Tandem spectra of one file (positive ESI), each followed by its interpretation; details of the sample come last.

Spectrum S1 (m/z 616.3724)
mz 158.1183 intens 100 C8H16NO2+, mz 158.1604 intens 3, mz 580.3485 intens 6 C31H50NO9+ loss of 2 H2O, mz 594.9865 intens 3, mz 598.3652 intens 33, mz 598.8256 intens 4, mz 598.8517 intens 4, mz 599.3691 intens 24 C31H53NO10+•, mz 612.4406 intens 2, mz 616.3724 intens 77 precursor
Annotation: C31H54NO11+; most likely C31H53NO11 as [M+H]+. No structure assigned. A better scan would help confirm this. tR 2.2 min.

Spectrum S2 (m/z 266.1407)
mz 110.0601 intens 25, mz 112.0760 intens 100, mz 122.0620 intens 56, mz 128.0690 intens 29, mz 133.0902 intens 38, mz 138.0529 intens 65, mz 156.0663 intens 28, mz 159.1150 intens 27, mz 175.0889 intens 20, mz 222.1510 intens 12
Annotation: Ion formula probably C14H20NO4+. Much of the strong signal is not assigned to this ion. tR 2.6 min.

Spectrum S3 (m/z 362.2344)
mz 101.0833 intens 58, mz 123.0776 intens 61, mz 152.0666 intens 97, mz 153.0734 intens 41, mz 180.1096 intens 35, mz 220.1653 intens 100, mz 258.1603 intens 73 C17H22O2+•, mz 286.1827 intens 68, mz 287.1648 intens 49 C18H23O3+ loss of C3H9NO, mz 344.2211 intens 67 C21H30NO3+ loss of H2O
Annotation: Ion formula probably C21H32NO4+. tR 2.7 min.

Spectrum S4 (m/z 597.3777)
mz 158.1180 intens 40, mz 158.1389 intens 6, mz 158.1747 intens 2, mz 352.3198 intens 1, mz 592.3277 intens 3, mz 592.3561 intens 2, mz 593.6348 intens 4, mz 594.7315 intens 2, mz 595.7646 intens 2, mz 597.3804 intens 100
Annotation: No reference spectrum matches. No confident formula. By mass alone: 158.1389 C6H16N5+, 158.1180 C8H16NO2+. tR 2.7 min.

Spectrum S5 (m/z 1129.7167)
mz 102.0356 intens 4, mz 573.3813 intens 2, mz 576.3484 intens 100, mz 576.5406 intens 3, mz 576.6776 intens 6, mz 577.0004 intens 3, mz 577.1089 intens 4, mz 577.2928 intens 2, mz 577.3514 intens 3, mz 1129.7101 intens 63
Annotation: Ion formula C60H102N2NaO16+; adduct and structure open. This ion alone may not settle the call. Much of the strong signal is not assigned to this ion. tR 3.0 min.

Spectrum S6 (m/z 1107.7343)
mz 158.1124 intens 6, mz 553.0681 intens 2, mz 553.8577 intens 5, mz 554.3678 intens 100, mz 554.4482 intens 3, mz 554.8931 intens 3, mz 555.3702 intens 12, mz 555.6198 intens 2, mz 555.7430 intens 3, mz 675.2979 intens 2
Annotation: Ion formula C60H103N2O16+; adduct and structure open. This ion alone may not settle the call. Much of the strong signal is not assigned to this ion. tR 3.0 min.

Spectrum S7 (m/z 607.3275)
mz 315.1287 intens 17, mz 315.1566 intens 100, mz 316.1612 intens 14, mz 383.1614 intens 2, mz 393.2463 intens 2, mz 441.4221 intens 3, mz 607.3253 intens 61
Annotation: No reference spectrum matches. Tentative formulas, best first: C28H51N2O10S+ (92% of fragment height). tR 3.2 min.

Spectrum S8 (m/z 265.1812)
mz 112.9985 intens 8, mz 125.0599 intens 100 C7H9O2+, mz 127.0705 intens 6, mz 127.1129 intens 10, mz 137.0953 intens 5 C9H13O+, mz 151.1120 intens 3, mz 161.1325 intens 5 C12H17+, mz 179.1044 intens 13, mz 247.1700 intens 4 C16H23O2+ loss of H2O, mz 265.1788 intens 9 precursor
Annotation: Ion formula probably C16H25O3+. tR 3.4 min.

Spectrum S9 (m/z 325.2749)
mz 109.1000 intens 11 C8H13+, mz 121.1022 intens 15 C9H13+, mz 127.1091 intens 18, mz 141.1285 intens 18, mz 167.1454 intens 29, mz 175.1507 intens 7, mz 207.1735 intens 31 C14H23O+, mz 289.2570 intens 30, mz 307.2631 intens 100 C20H35O2+ loss of H2O, mz 308.2665 intens 15
Annotation: C20H37O3+; most likely C20H36O3 as [M+H]+. No structure assigned. tR 4.2 min.

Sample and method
Source: Salinispora mooreana
Acquired on: 6520 Quadrupole Time-of-Flight LC/MS
Study design: Twenty-one Salinispora strains were grown in A1 medium in triplicate and extracted with ethyl acetate after 7 and 12 days of culture. The study profiles chemical diversity (chemotyping) across species and strains, with medium blanks as controls.
Setting: isolation site: Red sea
Medium: A1 medium
Strain: CNY_646
Extract: ethyl acetate
Time: day 12
Data set: Salinispora chemotyping project
MassIVE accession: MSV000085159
